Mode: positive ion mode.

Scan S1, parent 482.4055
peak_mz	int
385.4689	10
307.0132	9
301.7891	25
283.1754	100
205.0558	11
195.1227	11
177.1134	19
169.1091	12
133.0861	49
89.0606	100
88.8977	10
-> The ion is C25H56NO7+. A better scan would help confirm this. RT 2.9 min. Energy setting: 40.

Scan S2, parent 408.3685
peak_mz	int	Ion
376.6773	15
301.7956	30
283.8032	16
195.1232	100	C8H19O5+
133.0864	36
89.0603	68
-> Ion C22H50NO5+, likely [M+NH4]+ of C22H46O5; structure open. Confidence 0.82. RT 2.7 min. Energy setting: 40.
Candidates for C22H46O5 [M+NH4]+, with the chance of each: 2-[2-[2-(2-tetradecoxyethoxy)ethoxy]ethoxy]ethanol, CCCCCCCCCCCCCCOCCOCCOCCOCCO (30%); CCCCCCCCCCCCC(C)OCCOCCOCCOCCO (in silico) (3%); not listed (67%)

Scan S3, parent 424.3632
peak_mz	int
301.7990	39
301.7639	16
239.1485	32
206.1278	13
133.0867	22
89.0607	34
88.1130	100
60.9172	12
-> The ion is C22H50NO6+. A better scan would help confirm this. Confidence 0.97. RT 2.8 min. Energy setting: 40.

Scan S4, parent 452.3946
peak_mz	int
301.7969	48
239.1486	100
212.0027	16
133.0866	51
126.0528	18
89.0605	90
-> The ion is C24H54NO6+. A better scan would help confirm this. RT 2.8 min. Energy setting: 40.

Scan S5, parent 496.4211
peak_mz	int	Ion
301.7893	18
283.1757	64
177.1129	12
160.8373	10
157.0789	10
133.0862	46
89.0604	100
88.1129	12
85.1018	9	C6H13+
57.0709	19	C4H9+
-> Ion C26H58NO7+, likely [M+NH4]+ of C26H54O7; structure open. Confidence 0.88. RT 2.9 min. Energy setting: 40.
Candidates for C26H54O7 [M+NH4]+, with the chance of each: 3,6,9,12,15,18-Hexaoxadotriacontan-1-ol, CCCCCCCCCCCCCCOCCOCCOCCOCCOCCOCCO (30%); CCCCCCCCCCCCC(C)OCCOCCOCCOCCOCCOCCO (in silico) (7%); not listed (63%)

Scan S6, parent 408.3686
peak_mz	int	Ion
301.8126	43
301.7732	34
237.9473	26
200.0069	23
195.1230	100	C8H19O5+
133.0867	38
89.0607	91
71.0866	26	C5H11+
61.9299	27
-> Best ion formula, uncertain: C22H50NO5+. A better scan would help confirm this. Confidence 0.70. RT 2.8 min. Energy setting: 40.
Candidates for C22H46O5 [M+NH4]+, with the chance of each: 2-[2-[2-(2-tetradecoxyethoxy)ethoxy]ethoxy]ethanol, CCCCCCCCCCCCCCOCCOCCOCCOCCO (22%); not listed (78%)

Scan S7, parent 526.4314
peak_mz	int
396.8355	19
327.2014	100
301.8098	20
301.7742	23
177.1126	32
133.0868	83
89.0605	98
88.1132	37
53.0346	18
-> The ion is C27H60NO8+. Confidence 0.94. RT 2.8 min. Energy setting: 40.

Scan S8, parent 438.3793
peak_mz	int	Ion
301.8052	30
239.1496	100	C10H23O6+ (C13H29N lost)
230.8878	13
177.1133	20
133.0865	54
102.1288	42
89.0606	89
59.0614	15
-> Best ion formula, uncertain: C23H52NO6+. Confidence 0.75. RT 2.9 min. Energy setting: 40.

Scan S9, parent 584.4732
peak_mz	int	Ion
569.5331	27
301.7997	43
133.0865	52	C6H13O3+
89.0608	100	C4H9O2+
-> Ion C30H66NO9+, likely [M+NH4]+ of C30H62O9; structure open. Likely class: Organooxygen compounds. Confidence 0.72. RT 2.8 min. Energy setting: 40.
Candidates for C30H62O9 [M+NH4]+, with the chance of each: CCCCCCCCCCCCCCOCCOCCOCCOCCOCCOCCOCCOCCO (35%); CCCCCCCCCCCCOCCOCCOCCOCCOCCOCCOCCOCCOCC (6%); not listed (59%)

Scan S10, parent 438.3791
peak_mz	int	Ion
311.6637	15
301.7945	45
239.1494	93
139.8607	14
133.0869	44
113.0606	20	C6H9O2+
102.1284	39
98.9152	15
89.0607	100
-> Best ion formula, uncertain: C23H52NO6+. Confidence 0.75. RT 2.8 min. Energy setting: 40.

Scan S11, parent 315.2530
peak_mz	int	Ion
302.0210	24
301.7845	42
259.1918	60	C14H27O4+ (C4H8 lost)
203.1272	100
164.8687	21
139.1123	70	C9H15O+ (C9H20O3 lost)
121.1010	51	C9H13+ (C9H22O4 lost)
97.0657	21	C6H9O+
93.0708	33	C7H9+
88.1130	21
81.0705	27	C6H9+
79.0553	24	C6H7+
69.0707	56	C5H9+
67.0555	21	C5H7+
-> Tentatively Dibutyl sebacate, CCCCOC(=O)CCCCCCCCC(=O)OCCCC (C18H34O4, [M+H]+). Confidence 0.67. RT 2.8 min. Energy setting: 40.
Candidates for C18H34O4 [M+H]+, with the chance of each: Dibutyl sebacate, CCCCOC(=O)CCCCCCCCC(=O)OCCCC (67%); 1-O-butyl 10-O-(2-methylpropyl) decanedioate, CCCCOC(=O)CCCCCCCCC(=O)OCC(C)C (4%); not listed (29%)

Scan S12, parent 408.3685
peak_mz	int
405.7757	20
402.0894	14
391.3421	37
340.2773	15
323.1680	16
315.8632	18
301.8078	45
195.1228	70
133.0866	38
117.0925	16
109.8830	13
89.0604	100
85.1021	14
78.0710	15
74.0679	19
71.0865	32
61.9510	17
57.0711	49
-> Best ion formula, uncertain: C22H50NO5+. A better scan would help confirm this. RT 2.9 min. Energy setting: 40.

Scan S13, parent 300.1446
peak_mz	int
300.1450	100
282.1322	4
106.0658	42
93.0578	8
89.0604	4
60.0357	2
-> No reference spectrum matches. Formula candidates: C14H22NO6+ (78% of fragment height). Top candidate: [M+H]+ of C14H21NO6. Assuming C14H22NO6+: fragments: 106.0658 C7H8N+, 89.0604 C4H9O2+. RT 2.8 min. Energy setting: 40.

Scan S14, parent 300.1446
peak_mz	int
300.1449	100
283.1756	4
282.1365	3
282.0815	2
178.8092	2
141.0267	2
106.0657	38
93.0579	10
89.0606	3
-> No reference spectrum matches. Formula candidates: C14H22NO6+ (58% of fragment height). Top candidate: [M+H]+ of C14H21NO6. Assuming C14H22NO6+: peaks explained: 106.0657 C7H8N+, 89.0606 C4H9O2+. RT 2.9 min. Energy setting: 40.

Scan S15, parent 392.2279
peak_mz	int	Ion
149.0237	5	C8H5O3+
113.0603	100	C6H9O2+
69.0344	11	C4H5O+
-> Tentatively C=C(C)C(=O)OCCOCCOCCOCCOCCOC(=O)C(=C)C or a related isomer (C18H30O8, [M+NH4]+). Confidence 0.52. RT 2.8 min. Energy setting: 40.
Candidates for C18H30O8 [M+NH4]+, with the chance of each: C=C(C)C(=O)OCCOCCOCCOCCOCCOC(=O)C(=C)C (37%); not listed (63%)

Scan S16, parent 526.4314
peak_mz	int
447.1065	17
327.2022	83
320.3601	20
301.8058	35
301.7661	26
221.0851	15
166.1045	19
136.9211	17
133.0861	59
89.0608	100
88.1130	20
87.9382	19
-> The ion is C27H60NO8+. A better scan would help confirm this. RT 2.8 min. Energy setting: 40.

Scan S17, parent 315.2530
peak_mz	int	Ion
259.1915	39	C14H27O4+ (C4H8 lost)
253.9947	17
203.1285	100	C10H19O4+ (C8H16 lost)
184.0058	15
139.1126	53	C9H15O+ (C9H20O3 lost)
121.1018	33	C9H13+ (C9H22O4 lost)
97.1023	16	C7H13+
93.0711	22	C7H9+
88.1133	25
81.0708	23	C6H9+
73.0662	13	C4H9O+
69.0709	35	C5H9+
67.0551	20	C5H7+
-> Tentatively Dibutyl sebacate, CCCCOC(=O)CCCCCCCCC(=O)OCCCC (C18H34O4, [M+H]+). Confidence 0.67. RT 2.9 min. Energy setting: 40.
Candidates for C18H34O4 [M+H]+, with the chance of each: Dibutyl sebacate, CCCCOC(=O)CCCCCCCCC(=O)OCCCC (67%); 1-O-butyl 10-O-(2-methylpropyl) decanedioate, CCCCOC(=O)CCCCCCCCC(=O)OCC(C)C (4%); not listed (29%)

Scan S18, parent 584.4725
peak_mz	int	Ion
505.0528	28
371.2289	29	C16H35O9+
301.7975	27
289.0742	20
133.0869	61	C6H13O3+
89.0603	100	C4H9O2+
72.0903	21
57.0711	20	C4H9+
-> Tentatively CCCCCCCCCCCCCCOCCOCCOCCOCCOCCOCCOCCOCCO or a related isomer (C30H62O9, [M+NH4]+). Likely class: Organooxygen compounds. Confidence 0.55. RT 2.8 min. Energy setting: 40.
Candidates for C30H62O9 [M+NH4]+, with the chance of each: CCCCCCCCCCCCCCOCCOCCOCCOCCOCCOCCOCCOCCO (55%); not listed (45%)

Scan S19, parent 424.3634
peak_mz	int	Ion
301.8014	19
285.0333	11
239.1497	34	C10H23O6+ (C12H27N lost)
133.8333	12
89.0607	40
88.1129	100
-> Best ion formula, uncertain: C22H50NO6+. Confidence 0.89. RT 2.8 min. Energy setting: 40.

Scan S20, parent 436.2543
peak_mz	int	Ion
301.8071	5
113.0603	100	C6H9O2+
69.0345	15	C4H5O+
-> Tentatively C=C(C)C(=O)OCCOCCOCCOCCOCCOCCOC(=O)C(=C)C (C20H34O9, [M+NH4]+). Confidence 0.68. RT 2.9 min. Energy setting: 40.
Candidates for C20H34O9 [M+NH4]+, with the chance of each: C=C(C)C(=O)OCCOCCOCCOCCOCCOCCOC(=O)C(=C)C (68%); not listed (32%)

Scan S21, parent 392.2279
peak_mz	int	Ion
149.0237	4	C8H5O3+
113.0602	100	C6H9O2+
69.0343	10	C4H5O+
-> Tentatively C=C(C)C(=O)OCCOCCOCCOCCOCCOC(=O)C(=C)C or a related isomer (C18H30O8, [M+NH4]+). Confidence 0.52. RT 2.8 min. Energy setting: 40.
Candidates for C18H30O8 [M+NH4]+, with the chance of each: C=C(C)C(=O)OCCOCCOCCOCCOCCOC(=O)C(=C)C (37%); not listed (63%)

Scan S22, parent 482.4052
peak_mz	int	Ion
358.7782	11
301.7794	13
283.1745	74
177.1118	16
164.9699	10
133.0867	42
89.0605	100
57.0710	12	C4H9+
-> Ion C25H56NO7+, likely [M+NH4]+ of C25H52O7; structure open. A better scan would help confirm this. Confidence 0.91. RT 2.8 min. Energy setting: 40.
Candidates for C25H52O7 [M+NH4]+, with the chance of each: CCCCCCCCCCCCCOCCOCCOCCOCCOCCOCCO (23%); CCCCCCCCCCCC(C)OCCOCCOCCOCCOCCOCCO (in silico) (5%); not listed (72%)

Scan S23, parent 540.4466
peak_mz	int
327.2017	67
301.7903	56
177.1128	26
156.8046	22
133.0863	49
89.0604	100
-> Tentatively CCCCCCCCCCCCCCOCCOCCOCCOCCOCCOCCOCCO or a related isomer (C28H58O8, [M+NH4]+). Confidence 0.58. RT 2.8 min. Energy setting: 40.
Candidates for C28H58O8 [M+NH4]+, with the chance of each: CCCCCCCCCCCCCCOCCOCCOCCOCCOCCOCCOCCO (58%); not listed (42%)

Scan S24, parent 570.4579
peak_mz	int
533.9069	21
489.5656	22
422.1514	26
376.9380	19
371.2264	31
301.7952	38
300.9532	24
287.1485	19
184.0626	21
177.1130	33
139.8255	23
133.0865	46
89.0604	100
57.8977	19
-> The ion is C29H64NO9+. A better scan would help confirm this. RT 2.8 min. Energy setting: 40.

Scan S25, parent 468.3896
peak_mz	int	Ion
301.7937	19
283.1759	72	C12H27O7+ (C12H27N lost)
166.8111	18
133.0866	30
89.0603	100
50.0048	21
-> Ion C24H54NO7+, likely [M+NH4]+ of C24H50O7; structure open. Likely class: Organooxygen compounds. Confidence 0.75. RT 2.8 min. Energy setting: 40.
Candidates for C24H50O7 [M+NH4]+, with the chance of each: Hexaethylene glycol monododecyl ether, CCCCCCCCCCCCOCCOCCOCCOCCOCCOCCO (14%); CCCCCCCCCCC(C)OCCOCCOCCOCCOCCOCCO (in silico) (10%); CC(C)CC(C)CC(CC(C)C)OCCOCCOCCOCCOCCOCCO (5%); not listed (71%)

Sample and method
Mass spectrometer: Thermo Q Exactive HF hybrid Orbitrap
This injection: run type: blank
Title: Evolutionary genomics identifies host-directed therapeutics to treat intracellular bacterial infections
